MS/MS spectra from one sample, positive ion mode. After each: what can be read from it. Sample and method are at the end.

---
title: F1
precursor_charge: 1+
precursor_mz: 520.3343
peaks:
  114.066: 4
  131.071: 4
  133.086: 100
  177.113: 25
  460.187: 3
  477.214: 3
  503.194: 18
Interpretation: Likely undecaethylene glycol, OCCOCCOCCOCCOCCOCCOCCOCCOCCOCCOCCO (C22H46O12, [M+NH4]+). Likely class: Organooxygen compounds. Confidence 0.85. tR 2.4 min.
Possible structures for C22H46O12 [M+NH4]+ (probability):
- undecaethylene glycol, OCCOCCOCCOCCOCCOCCOCCOCCOCCOCCOCCO, p=85%
- none of these, p=15%
Peaks:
- 131.071 C6H11O3+
- 133.086 C6H13O3+ (*CCOCCOCCO)
- 177.113 C8H17O4+ (*CCOCCOCCOCCO)

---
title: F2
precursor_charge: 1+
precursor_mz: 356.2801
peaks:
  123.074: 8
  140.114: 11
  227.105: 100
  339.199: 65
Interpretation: Best ion formula, uncertain: C20H38NO4+. Much of the strong signal is not assigned to this ion. tR 3.7 min.

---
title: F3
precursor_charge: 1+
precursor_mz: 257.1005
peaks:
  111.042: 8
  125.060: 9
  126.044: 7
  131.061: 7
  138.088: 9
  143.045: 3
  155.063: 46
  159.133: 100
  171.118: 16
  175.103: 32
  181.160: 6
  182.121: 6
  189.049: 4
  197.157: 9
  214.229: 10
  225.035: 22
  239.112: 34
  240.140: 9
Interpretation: Low-mass fragments fit 131.061 C8H7N2+, 125.060 C7H9O2+. No confident formula. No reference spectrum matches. tR 2.6 min.

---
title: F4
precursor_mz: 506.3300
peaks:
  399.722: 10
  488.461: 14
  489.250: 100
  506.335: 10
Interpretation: Best ion formula, uncertain: C29H47NO4P+. The selected precursor is its M+2 isotope peak. tR 6.1 min.

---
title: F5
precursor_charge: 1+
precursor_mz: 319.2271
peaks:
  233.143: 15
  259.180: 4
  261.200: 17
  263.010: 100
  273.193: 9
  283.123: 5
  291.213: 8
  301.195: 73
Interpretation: Composition C20H31O3+; not identified further. This scan alone may not settle the call. Much of the strong signal is not assigned to this ion. tR 5.4 min.

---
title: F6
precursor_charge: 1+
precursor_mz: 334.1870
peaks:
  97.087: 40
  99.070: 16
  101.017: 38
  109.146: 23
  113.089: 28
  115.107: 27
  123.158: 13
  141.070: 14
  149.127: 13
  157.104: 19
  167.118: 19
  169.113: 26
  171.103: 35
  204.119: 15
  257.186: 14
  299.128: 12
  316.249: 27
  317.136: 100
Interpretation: Low-mass fragments fit 167.118 C9H15N2O+. No confident formula. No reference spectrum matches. tR 0.1 min.

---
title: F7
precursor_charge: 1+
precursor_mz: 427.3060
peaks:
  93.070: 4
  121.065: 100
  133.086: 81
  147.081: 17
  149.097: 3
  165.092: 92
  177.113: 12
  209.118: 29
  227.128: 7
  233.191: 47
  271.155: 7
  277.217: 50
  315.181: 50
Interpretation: [M+H]+ of C24H42O6; best candidate, uncertain: CC(C)(C)CC(C)(C)c1ccc(OCCOCCOCCOCCOCCO)cc1. Confidence 0.69. tR 6.1 min.
Possible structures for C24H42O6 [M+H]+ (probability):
- CC(C)(C)CC(C)(C)c1ccc(OCCOCCOCCOCCOCCO)cc1, p=69%
- CCCCCC(C)(C)c1ccc(OCCOCCOCCOCCOCCO)cc1, p=4%
- none of these, p=27%
Peaks:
- 121.065 C8H9O+
- 147.081 C10H11O+
- 165.092 C10H13O2+
- 209.118 C12H17O3+
- 227.128 C12H19O4+
- 233.191 C16H25O+
- 271.155 C14H23O5+
- 277.217 C18H29O2+
- 315.181 C16H27O6+

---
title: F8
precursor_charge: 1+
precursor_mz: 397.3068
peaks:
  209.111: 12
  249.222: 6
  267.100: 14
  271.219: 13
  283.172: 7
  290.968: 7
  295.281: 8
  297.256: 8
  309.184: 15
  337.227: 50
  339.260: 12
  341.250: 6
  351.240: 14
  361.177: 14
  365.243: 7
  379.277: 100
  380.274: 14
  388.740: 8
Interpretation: Composition C22H41N2O4+; not identified further. Another ion of the same compound would help confirm this. tR 6.3 min.

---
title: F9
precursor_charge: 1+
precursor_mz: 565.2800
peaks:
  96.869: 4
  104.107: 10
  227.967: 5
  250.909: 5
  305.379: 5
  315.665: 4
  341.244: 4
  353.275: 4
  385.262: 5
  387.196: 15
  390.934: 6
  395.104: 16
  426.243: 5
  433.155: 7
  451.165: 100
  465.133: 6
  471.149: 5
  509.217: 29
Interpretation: Mass differences fit C4H8 to 509.217. Low-mass fragments fit 104.107 C5H14NO+. No confident formula. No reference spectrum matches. tR 5.1 min.

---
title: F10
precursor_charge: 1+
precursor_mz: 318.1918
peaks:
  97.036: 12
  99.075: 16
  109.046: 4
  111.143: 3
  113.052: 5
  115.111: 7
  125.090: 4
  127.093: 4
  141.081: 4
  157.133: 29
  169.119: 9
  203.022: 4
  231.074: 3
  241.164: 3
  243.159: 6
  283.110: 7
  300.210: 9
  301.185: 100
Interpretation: Composition C15H28NO6+; not identified further. This scan alone may not settle the call. Much of the strong signal is not assigned to this ion. tR 0.3 min.

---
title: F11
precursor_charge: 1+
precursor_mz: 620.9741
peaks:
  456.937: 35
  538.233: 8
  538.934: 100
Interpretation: Reads as inorganic or metal-containing ion. This scan alone may not settle the call. Confidence 0.74. tR 2.8 min.

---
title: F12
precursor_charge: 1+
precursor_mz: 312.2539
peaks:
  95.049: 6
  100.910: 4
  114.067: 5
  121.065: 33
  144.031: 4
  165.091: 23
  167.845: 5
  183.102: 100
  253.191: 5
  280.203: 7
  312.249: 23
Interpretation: Tentatively NP-40, CC(C)(C)CC(C)(C)c1ccc(OCCOCCO)cc1 or a related isomer (C18H30O3, [M+NH4]+). Confidence 0.51. tR 3.9 min.
Possible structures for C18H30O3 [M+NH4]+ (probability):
- NP-40, CC(C)(C)CC(C)(C)c1ccc(OCCOCCO)cc1, p=44%
- none of these, p=56%
Peaks:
- 95.049 C6H7O+
- 121.065 C8H9O+
- 165.091 C10H13O2+
- 183.102 C10H15O3+

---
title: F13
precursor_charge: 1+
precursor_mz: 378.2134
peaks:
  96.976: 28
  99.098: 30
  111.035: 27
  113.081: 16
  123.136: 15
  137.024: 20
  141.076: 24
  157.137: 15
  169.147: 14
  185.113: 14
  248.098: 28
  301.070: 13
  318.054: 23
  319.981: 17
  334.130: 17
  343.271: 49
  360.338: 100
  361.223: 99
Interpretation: Best ion formula, uncertain: C17H32NO8+. This scan alone may not settle the call. tR 0.6 min.

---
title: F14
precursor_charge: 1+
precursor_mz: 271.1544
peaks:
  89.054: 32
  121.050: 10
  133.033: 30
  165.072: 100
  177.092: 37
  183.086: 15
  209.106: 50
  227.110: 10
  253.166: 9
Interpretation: Composition C14H23O5+; not identified further. This scan alone may not settle the call. Much of the strong signal is not assigned to this ion. tR 6.2 min.

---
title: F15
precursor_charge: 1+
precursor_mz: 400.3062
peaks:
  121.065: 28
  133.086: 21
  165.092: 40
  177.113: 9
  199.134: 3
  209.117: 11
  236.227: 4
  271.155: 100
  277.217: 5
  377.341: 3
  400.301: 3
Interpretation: Tentatively Triton X-45(n=4), CC(C)(C)CC(C)(C)c1ccc(OCCOCCOCCOCCO)cc1 or a related isomer (C22H38O5, [M+NH4]+). Confidence 0.52. tR 4.0 min.
Possible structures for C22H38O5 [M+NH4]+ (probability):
- Triton X-45(n=4), CC(C)(C)CC(C)(C)c1ccc(OCCOCCOCCOCCO)cc1, p=42%
- CCCCCC(C)(C)c1ccc(OCCOCCOCCOCCO)cc1, p=4%
- none of these, p=54%
Peaks:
- 121.065 C8H9O+
- 165.092 C10H13O2+
- 209.117 C12H17O3+
- 271.155 C14H23O5+

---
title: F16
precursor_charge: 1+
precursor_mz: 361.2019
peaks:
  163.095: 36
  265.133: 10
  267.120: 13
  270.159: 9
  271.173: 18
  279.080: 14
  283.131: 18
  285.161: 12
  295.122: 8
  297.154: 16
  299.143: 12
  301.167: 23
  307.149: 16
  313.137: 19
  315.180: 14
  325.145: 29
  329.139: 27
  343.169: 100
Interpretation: Composition C21H29O5+; not identified further. This scan alone may not settle the call. Much of the strong signal is not assigned to this ion. tR 2.9 min.

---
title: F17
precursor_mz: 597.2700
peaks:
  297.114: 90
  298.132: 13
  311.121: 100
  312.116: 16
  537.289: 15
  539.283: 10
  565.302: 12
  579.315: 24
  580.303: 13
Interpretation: Composition C34H37N4O6+; not identified further. This scan alone may not settle the call. tR 3.0 min.

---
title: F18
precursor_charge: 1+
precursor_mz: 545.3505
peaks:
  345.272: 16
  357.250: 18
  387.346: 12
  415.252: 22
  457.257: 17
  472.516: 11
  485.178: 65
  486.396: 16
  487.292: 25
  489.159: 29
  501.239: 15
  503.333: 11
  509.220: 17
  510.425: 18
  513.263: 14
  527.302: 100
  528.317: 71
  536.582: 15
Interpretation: Best ion formula, uncertain: C31H50N2O4P+. Another ion of the same compound would help confirm this. tR 6.2 min.

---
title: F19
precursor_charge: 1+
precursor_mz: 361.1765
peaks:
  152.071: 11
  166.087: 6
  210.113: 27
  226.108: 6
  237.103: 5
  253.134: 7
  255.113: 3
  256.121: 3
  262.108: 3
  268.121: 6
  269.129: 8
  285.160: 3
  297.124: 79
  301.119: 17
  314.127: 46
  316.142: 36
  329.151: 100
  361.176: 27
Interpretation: Ion C19H25N2O5+, likely [M+H]+ of C19H24N2O5; structure open. Confidence 0.88. tR 2.3 min.
Peaks:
- 152.071 C8H10NO2+
- 166.087 C9H12NO2+
- 210.113 C11H16NO3+
- 226.108 C11H16NO4+
- 253.134 C16H17N2O+
- 269.129 C16H17N2O2+
- 297.124 C17H17N2O3+
- 301.119 C16H17N2O4+
- 314.127 C17H18N2O4+•
- 316.142 C17H20N2O4+•
- 329.151 C18H21N2O4+
- 361.176 C19H25N2O5+ (precursor)

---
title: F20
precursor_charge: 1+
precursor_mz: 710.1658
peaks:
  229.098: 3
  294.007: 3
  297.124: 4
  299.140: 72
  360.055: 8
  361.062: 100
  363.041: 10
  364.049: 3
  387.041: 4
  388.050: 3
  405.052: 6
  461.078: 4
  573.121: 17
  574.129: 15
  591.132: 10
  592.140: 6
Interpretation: Formula candidates: C22H37N3O21P+ 0.09. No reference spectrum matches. tR 2.2 min.

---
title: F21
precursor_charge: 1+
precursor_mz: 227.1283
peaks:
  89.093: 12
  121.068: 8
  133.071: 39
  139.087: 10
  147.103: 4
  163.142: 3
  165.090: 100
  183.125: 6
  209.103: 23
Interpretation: Composition C12H19O4+; not identified further. This scan alone may not settle the call. tR 6.4 min.

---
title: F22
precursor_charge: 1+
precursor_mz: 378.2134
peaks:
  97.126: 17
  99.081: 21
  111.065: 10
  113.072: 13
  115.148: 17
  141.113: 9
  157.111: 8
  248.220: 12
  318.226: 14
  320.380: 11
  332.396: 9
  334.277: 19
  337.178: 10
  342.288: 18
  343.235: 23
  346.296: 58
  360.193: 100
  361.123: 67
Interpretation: Low-mass fragments fit 115.148 C8H19+, 99.081 C6H11O+. No confident formula. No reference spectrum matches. tR 3.5 min.

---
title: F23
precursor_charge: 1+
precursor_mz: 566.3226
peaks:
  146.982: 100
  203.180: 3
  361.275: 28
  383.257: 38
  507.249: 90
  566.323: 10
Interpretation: Probably LPC 20:4, C28H50NO7P, as [M+Na]+. Confidence 0.89. tR 6.4 min.
Peaks:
- 146.982 C2H5NaO4P+
- 361.275 C23H37O3+
- 507.249 C25H41NaO7P+
- 566.323 C28H50NNaO7P+ (precursor)

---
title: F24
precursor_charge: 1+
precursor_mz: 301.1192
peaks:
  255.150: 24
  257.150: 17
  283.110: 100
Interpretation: Composition C16H17N2O4+; not identified further. This scan alone may not settle the call. tR 2.3 min.

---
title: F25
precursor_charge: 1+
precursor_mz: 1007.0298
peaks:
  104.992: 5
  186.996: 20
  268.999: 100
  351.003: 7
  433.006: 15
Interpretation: Reads as salt cluster ion (C24H36O24Na13+). Confidence 0.54. tR 2.7 min.

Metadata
Instrument: LTQ Velos ETD
Sample: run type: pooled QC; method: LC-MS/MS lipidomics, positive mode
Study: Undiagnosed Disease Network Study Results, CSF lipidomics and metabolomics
